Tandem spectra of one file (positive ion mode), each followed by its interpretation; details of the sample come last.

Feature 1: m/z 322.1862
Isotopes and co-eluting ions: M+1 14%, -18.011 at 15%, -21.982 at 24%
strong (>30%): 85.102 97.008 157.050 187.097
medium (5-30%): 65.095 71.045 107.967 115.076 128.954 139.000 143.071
Low-mass fragments fit 143.071 C7H11O3+, 115.076 C6H11O2+. No confident formula. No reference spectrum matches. It comes off at 4.7 min. Collision energy 27.5.

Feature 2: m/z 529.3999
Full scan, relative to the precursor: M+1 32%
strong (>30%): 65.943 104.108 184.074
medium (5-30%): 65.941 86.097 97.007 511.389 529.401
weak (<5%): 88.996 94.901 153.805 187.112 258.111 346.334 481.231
Low-mass fragments fit 104.108 C5H14NO+, 86.097 C5H12N+. Often a marker: 104.108 (choline); isomers are possible. No confident formula. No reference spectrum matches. It comes off at 4.7 min. Collision energy 27.5.

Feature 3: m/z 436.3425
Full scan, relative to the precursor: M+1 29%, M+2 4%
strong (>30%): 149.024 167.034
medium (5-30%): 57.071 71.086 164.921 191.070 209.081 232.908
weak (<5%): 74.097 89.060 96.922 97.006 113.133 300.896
Ion C26H46NO4+, likely [M+NH4]+ of C26H42O4; structure open. Class: Benzene and substituted derivatives. It comes off at 4.7 min. Collision energy 27.5.
Possible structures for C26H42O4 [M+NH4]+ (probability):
  11% Dinonyl phthalate, CCCCCCCCCOC(=O)c1ccccc1C(=O)OCCCCCCCCC
  5% Octyl decyl phthalate, CCCCCCCCCCOC(=O)c1ccccc1C(=O)OCCCCCCCC
  4% 1-O-heptyl 2-O-undecyl benzene-1,2-dicarboxylate, CCCCCCCCCCCOC(=O)c1ccccc1C(=O)OCCCCCCC
  3% bis(2-ethylheptyl) benzene-1,2-dicarboxylate, CCCCCC(CC)COC(=O)c1ccccc1C(=O)OCC(CC)CCCCC
  77% something else
Assigned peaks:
  57.071 = C4H9+
  71.086 = C5H11+
  149.024 = C8H5O3+
  167.034 = C8H7O4+
  191.070 = C11H11O3+
  209.081 = C11H13O4+

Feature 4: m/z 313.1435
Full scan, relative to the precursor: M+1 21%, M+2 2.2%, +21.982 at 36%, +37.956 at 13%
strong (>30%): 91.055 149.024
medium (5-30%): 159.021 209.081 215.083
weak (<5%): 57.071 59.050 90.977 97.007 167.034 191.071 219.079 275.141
[M+H]+ of C19H20O4; probably Benzyl butyl phthalate, CCCCOC(=O)c1ccccc1C(=O)OCc1ccccc1 or a near isomer. Class: Benzene and substituted derivatives. It comes off at 4.7 min. Collision energy 27.5.
Possible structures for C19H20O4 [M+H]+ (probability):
  83% Benzyl butyl phthalate, CCCCOC(=O)c1ccccc1C(=O)OCc1ccccc1
  17% something else
Assigned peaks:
  91.055 = C7H7+
  149.024 = C8H5O3+
  209.081 = C11H13O4+

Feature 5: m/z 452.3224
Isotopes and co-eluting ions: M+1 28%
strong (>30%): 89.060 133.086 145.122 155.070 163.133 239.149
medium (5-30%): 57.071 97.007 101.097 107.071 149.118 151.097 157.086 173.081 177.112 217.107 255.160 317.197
Likely Bis[2-(2-butoxyethoxy)ethyl] hexandioate, CCCCOCCOCCOC(=O)CCCCC(=O)OCCOCCOCCCC (C22H42O8, [M+NH4]+). It comes off at 4.7 min. Collision energy 27.5.
Possible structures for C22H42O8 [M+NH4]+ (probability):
  71% Bis[2-(2-butoxyethoxy)ethyl] hexandioate, CCCCOCCOCCOC(=O)CCCCC(=O)OCCOCCOCCCC
  29% something else
Assigned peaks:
  57.071 = C4H9+
  89.060 = C4H9O2+
  101.097 = C6H13O+
  107.071 = C4H11O3+
  133.086 = C6H13O3+
  145.122 = C8H17O2+
  149.118 = C7H17O3+
  151.097 = C6H15O4+
  155.070 = C8H11O3+
  157.086 = C8H13O3+
  163.133 = C8H19O3+
  173.081 = C8H13O4+
  177.112 = C8H17O4+
  217.107 = C10H17O5+
  239.149 = C10H23O6+

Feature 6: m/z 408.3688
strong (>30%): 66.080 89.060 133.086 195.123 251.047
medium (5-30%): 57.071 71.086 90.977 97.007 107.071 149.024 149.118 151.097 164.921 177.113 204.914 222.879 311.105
Tentative composition C22H50NO5+. The spectrum may be mixed. It comes off at 4.7 min. Collision energy 27.5.
Possible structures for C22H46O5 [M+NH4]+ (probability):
  39% 2-[2-[2-(2-tetradecoxyethoxy)ethoxy]ethoxy]ethanol, CCCCCCCCCCCCCCOCCOCCOCCOCCO
  3% CCCCCCCCCCCCC(C)OCCOCCOCCOCCO (in silico)
  58% something else
Assigned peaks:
  57.071 = C4H9+
  71.086 = C5H11+
  107.071 = C4H11O3+
  149.118 = C7H17O3+
  151.097 = C6H15O4+
  195.123 = C8H19O5+

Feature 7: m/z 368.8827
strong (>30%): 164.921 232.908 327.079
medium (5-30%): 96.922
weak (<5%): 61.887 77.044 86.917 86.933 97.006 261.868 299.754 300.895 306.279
Reads as inorganic or metal-containing ion. The spectrum may be mixed. It comes off at 4.7 min. Collision energy 27.5.

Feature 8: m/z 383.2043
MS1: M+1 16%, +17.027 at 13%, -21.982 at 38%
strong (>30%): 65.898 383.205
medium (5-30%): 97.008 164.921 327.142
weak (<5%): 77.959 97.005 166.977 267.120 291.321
Tentative composition C18H32NaO7+. This scan alone may not settle the call. It comes off at 4.7 min. Collision energy 27.5.

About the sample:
Species: Homo sapiens
Instrument: Thermo Q Exactive Orbitrap
Study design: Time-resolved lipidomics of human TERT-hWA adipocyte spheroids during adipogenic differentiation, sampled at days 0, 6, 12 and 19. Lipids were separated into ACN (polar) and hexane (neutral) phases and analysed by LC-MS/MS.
Sample: time: day 6; material: Adipocyte spheroids; method: ACN phase; reversed phase C18; positive mode; treatment: adipogenic differentiation cocktail; extract: ACN phase; strain: TERT-hWA
Title: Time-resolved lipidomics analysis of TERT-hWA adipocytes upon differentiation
